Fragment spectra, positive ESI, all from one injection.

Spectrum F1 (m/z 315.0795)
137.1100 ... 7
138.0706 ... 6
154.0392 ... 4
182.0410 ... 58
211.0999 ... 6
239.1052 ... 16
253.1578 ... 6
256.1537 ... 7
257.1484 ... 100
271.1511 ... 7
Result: The ion is C10H16N2NaO8+. A better scan would help confirm this. Some main peaks are unassigned, so the spectrum may be mixed. Retention 4.2 min.

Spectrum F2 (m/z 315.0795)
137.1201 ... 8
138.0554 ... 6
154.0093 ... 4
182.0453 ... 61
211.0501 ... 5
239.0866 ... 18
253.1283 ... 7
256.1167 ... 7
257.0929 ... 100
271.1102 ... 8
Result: The ion is C10H16N2NaO8+. A better scan would help confirm this. Some main peaks are unassigned, so the spectrum may be mixed. Retention 4.3 min.

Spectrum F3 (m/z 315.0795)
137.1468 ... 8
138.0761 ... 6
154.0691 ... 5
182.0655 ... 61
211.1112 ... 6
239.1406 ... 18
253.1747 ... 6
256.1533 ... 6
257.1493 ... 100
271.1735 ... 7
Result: The ion is C10H16N2NaO8+. A better scan would help confirm this. Some main peaks are unassigned, so the spectrum may be mixed. Retention 4.3 min.

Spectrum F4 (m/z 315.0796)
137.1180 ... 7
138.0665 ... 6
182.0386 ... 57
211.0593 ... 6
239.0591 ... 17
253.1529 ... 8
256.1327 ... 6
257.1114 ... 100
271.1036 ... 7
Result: Tentative composition C10H16N2NaO8+. A better scan would help confirm this. Some main peaks are unassigned, so the spectrum may be mixed. Retention 4.3 min.

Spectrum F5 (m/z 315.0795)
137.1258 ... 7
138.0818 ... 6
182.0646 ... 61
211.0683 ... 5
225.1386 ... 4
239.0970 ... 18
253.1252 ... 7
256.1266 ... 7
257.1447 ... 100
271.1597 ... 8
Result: Tentative composition C10H16N2NaO8+. A better scan would help confirm this. Some main peaks are unassigned, so the spectrum may be mixed. Retention 4.3 min.

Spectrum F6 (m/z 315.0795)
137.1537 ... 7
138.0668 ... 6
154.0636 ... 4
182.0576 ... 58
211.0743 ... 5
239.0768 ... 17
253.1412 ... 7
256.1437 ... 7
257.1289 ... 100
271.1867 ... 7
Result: Tentative composition C10H16N2NaO8+. A better scan would help confirm this. Some main peaks are unassigned, so the spectrum may be mixed. Retention 4.3 min.

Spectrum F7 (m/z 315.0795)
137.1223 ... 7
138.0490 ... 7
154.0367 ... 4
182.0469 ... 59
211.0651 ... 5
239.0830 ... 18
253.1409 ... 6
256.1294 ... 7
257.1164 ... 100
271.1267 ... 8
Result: The ion is C10H16N2NaO8+. A better scan would help confirm this. Some main peaks are unassigned, so the spectrum may be mixed. Retention 4.3 min.

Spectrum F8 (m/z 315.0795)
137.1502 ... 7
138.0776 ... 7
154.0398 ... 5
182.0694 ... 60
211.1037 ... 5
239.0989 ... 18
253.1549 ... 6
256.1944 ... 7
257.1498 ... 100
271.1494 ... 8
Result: The ion is C10H16N2NaO8+. A better scan would help confirm this. Some main peaks are unassigned, so the spectrum may be mixed. Retention 4.4 min.

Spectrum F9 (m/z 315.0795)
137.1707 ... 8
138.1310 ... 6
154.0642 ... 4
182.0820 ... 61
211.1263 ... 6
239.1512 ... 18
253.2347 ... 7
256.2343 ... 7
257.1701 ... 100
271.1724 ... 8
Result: The ion is C10H16N2NaO8+. A better scan would help confirm this. Some main peaks are unassigned, so the spectrum may be mixed. Retention 4.4 min.

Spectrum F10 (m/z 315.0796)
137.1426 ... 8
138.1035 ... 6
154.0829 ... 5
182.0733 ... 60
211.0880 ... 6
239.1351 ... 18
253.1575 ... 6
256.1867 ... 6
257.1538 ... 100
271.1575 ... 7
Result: Tentative composition C10H16N2NaO8+. A better scan would help confirm this. Some main peaks are unassigned, so the spectrum may be mixed. Retention 4.4 min.

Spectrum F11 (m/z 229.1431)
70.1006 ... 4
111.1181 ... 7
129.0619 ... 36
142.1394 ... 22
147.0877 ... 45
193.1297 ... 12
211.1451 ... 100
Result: Tentative composition C12H21O4+. A better scan would help confirm this. Some main peaks are unassigned, so the spectrum may be mixed. Retention 4.4 min.

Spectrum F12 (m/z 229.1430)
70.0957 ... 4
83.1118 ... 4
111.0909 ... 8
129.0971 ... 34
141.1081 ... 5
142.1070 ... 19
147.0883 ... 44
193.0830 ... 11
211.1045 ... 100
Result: Tentative composition C12H21O4+. A better scan would help confirm this. Some main peaks are unassigned, so the spectrum may be mixed. Retention 4.4 min.

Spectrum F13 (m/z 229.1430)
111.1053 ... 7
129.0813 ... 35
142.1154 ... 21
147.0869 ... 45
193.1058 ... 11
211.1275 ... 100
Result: Tentative composition C12H21O4+. A better scan would help confirm this. Some main peaks are unassigned, so the spectrum may be mixed. Retention 4.4 min.

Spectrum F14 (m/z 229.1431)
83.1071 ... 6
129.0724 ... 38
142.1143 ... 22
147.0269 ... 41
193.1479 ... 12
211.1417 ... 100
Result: Tentative composition C12H21O4+. A better scan would help confirm this. Some main peaks are unassigned, so the spectrum may be mixed. Retention 4.5 min.

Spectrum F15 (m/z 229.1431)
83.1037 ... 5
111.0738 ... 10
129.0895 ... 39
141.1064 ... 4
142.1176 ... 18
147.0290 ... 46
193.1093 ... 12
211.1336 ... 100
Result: Tentative composition C12H21O4+. A better scan would help confirm this. Confidence 0.67. Retention 4.5 min.
Assigned peaks: 129.0895: C7H13O2+ | 211.1336: C12H19O3+ (H2O lost)

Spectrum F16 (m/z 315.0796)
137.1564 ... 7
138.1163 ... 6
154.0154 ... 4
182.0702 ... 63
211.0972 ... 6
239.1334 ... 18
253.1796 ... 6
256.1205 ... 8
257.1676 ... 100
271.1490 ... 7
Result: Tentative composition C10H16N2NaO8+. A better scan would help confirm this. Some main peaks are unassigned, so the spectrum may be mixed. Retention 4.5 min.

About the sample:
Species: Homo sapiens
Mass spectrometer: LTQ Orbitrap Velos (Thermo Scientific)
This injection: material: maternal plasma
Title: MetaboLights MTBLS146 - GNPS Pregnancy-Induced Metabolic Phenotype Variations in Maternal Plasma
